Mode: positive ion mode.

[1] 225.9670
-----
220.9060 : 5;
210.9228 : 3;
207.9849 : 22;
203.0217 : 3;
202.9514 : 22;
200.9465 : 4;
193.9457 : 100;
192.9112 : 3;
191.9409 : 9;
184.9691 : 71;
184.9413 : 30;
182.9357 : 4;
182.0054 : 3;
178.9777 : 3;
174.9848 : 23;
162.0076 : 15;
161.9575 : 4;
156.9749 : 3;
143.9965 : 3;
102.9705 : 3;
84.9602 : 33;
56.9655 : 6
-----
Likely inorganic or metal-containing ion. RT 4.0 min.

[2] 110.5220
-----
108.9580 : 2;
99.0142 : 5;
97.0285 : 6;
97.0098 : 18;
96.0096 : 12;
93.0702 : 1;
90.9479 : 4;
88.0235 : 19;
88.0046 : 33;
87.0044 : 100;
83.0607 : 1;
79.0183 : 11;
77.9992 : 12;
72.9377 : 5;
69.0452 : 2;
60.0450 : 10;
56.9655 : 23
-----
Unassigned. RT 4.1 min.

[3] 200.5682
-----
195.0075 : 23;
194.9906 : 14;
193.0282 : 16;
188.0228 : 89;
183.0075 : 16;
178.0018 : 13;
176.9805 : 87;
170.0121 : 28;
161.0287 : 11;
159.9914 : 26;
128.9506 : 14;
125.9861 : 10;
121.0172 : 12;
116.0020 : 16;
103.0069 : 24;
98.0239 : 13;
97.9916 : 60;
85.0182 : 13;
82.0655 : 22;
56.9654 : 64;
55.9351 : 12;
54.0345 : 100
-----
Unassigned. RT 4.1 min.

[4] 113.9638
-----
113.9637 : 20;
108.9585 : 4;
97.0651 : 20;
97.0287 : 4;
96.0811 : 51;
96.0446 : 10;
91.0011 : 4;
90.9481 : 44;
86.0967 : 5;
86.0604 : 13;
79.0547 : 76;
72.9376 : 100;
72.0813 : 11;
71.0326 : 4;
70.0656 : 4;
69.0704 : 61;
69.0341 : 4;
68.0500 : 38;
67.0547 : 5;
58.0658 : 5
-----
Probably not a sample metabolite as such: iron adduct ion, FeC2H4NO+. RT 4.1 min.

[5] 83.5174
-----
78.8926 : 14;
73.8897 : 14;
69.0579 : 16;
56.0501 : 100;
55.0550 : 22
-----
Unassigned. RT 4.0 min.

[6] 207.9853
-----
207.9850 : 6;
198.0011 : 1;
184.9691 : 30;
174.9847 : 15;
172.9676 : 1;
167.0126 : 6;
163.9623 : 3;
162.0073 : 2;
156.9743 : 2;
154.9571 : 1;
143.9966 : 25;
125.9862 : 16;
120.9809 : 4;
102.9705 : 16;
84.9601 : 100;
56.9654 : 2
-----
Likely inorganic or metal-containing ion. RT 4.2 min.

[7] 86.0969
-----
86.0968 : 100 <precursor>;
69.0704 : 23 <C5H9+ loss of NH3>;
69.0340 : 13;
58.0658 : 11 <C3H8N+ loss of C2H4>;
57.0580 : 3
-----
Ion C5H12N+, likely [M+H]+ of C5H11N; structure open. RT 4.1 min.
Structure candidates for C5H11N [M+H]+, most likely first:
- Piperidine, C1CCNCC1, p=41%
- 3-methylbutan-1-imine, CC(C)CC=N, p=10%
- 2-methylbutan-1-imine, CCC(C)C=N, p=4%
- not listed, p=45%

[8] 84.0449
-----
84.0448 : 100 <precursor>;
67.0548 : 1;
56.0501 : 22 <C3H6N+ loss of CO>
-----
Ion C4H6NO+, likely [M+H]+ of C4H5NO; structure open. RT 4.0 min.

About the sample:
Acquired on: Q Exactive Plus
Method: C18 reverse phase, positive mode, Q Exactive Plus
Material: backyard soil
Extract: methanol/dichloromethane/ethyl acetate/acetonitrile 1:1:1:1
State: MO
Setting: city: Blue Springs
Dataset: Universtiy of Oklahoma USA soils 2019
Keywords: soil, citizen science
